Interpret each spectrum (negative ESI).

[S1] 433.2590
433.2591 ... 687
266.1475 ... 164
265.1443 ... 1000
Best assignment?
Tentative composition C25H37O6-. Estimated probability 0.67.
Peak assignments: m/z 433.2591 precursor | m/z 265.1443 C15H21O4- (C10H16O2 lost)

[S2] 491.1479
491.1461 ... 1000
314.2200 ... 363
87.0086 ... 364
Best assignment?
Tentative composition C25H28ClO8-. A better scan would help confirm this. Estimated probability 0.70.
Peak assignments: m/z 491.1461 precursor | m/z 87.0086 C3H3O3-

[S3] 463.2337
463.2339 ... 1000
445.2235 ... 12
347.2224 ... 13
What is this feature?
C25H35O8-; most likely C25H36O8 as [M-H]-. No structure assigned. Estimated probability 0.86.
Peak assignments: m/z 463.2339 precursor | m/z 445.2235 C25H33O7- (H2O lost) | m/z 347.2224 C21H31O4- (C4H4O4 lost)
